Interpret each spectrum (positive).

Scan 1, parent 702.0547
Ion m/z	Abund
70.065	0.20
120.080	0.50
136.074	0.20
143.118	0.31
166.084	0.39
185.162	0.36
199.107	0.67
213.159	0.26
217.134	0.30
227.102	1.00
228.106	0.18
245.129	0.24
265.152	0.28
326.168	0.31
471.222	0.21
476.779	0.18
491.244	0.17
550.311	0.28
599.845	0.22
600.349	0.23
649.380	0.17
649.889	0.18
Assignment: By mass alone: 143.118 C7H15N2O+, 120.080 C8H10N+, 70.065 C4H8N+. No formula scored well. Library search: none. Elutes at 320 s.

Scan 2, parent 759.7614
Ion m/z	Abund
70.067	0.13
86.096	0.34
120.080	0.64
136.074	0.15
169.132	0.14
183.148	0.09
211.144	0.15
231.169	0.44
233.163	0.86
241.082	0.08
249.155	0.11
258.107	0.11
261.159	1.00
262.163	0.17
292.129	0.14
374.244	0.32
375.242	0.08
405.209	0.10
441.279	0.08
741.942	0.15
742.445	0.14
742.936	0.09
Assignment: By mass alone: 120.080 C8H10N+, 86.096 C5H12N+. No formula scored well. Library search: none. Elutes at 319 s.

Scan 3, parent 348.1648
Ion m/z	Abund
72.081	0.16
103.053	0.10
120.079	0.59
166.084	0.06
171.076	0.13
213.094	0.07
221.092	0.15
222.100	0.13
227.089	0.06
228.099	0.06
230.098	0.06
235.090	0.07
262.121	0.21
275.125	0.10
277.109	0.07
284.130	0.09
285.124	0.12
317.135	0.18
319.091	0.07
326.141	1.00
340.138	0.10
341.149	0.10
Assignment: By mass alone: 171.076 C7H11N2O3+, 72.081 C4H10N+. No formula scored well. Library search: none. Elutes at 285 s.

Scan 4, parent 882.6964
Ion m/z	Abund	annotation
184.037	0.02
184.074	1.00	C5H15NO4P+
185.078	0.06
699.634	0.02
882.695	0.18	C51H97NO8P+ (precursor)
Assignment: Best ion formula, uncertain: C51H97NO8P+. Likely class: Glycerophospholipids. Elutes at 580 s.

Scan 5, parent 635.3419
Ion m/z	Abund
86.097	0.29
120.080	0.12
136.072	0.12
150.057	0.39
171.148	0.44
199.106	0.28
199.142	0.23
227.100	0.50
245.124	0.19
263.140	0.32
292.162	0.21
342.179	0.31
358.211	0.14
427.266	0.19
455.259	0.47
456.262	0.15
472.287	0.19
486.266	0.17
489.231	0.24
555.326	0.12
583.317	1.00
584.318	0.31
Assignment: By mass alone: 86.097 C5H12N+. No formula scored well. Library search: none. Elutes at 289 s.

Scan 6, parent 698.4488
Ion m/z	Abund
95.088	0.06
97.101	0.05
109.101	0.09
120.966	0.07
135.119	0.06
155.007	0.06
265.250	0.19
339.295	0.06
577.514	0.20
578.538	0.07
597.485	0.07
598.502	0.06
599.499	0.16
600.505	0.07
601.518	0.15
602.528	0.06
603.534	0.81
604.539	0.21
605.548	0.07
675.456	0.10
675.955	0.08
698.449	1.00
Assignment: By mass alone: 109.101 C8H13+, 97.101 C7H13+. No formula scored well. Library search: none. Elutes at 599 s.

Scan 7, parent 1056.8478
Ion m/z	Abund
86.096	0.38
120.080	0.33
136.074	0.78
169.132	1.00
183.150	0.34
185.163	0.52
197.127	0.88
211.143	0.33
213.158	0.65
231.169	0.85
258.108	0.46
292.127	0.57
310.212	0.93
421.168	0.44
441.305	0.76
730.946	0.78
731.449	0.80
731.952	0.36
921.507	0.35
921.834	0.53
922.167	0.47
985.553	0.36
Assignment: By mass alone: 120.080 C8H10N+, 86.096 C5H12N+. No formula scored well. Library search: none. Elutes at 315 s.

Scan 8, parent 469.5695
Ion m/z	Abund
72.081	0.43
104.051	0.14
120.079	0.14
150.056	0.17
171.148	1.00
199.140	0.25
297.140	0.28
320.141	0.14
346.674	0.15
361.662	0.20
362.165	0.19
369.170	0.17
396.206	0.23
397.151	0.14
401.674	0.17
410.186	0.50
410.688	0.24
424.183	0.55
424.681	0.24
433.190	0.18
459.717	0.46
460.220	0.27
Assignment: By mass alone: 72.081 C4H10N+. No formula scored well. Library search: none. Elutes at 299 s.

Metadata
Source given for the study: food fermentation metagenome
MS platform: maXis
Preparation in this study: Standard ethanol extraction; C18 reversed-phase UHPLC on a Bruker maXis Impact, positive polarity LC-MS/MS.
Sample: method: C18 RP-UHPLC, positive, maXis Impact; material: tomme brulee cheese; extract: ethanol; food category: Cheese_sheep_semi_hard_or_soft
Dataset: GFOP - Food - Plate7 cheese
Keywords: Global FoodOmics Food cheese untargeted
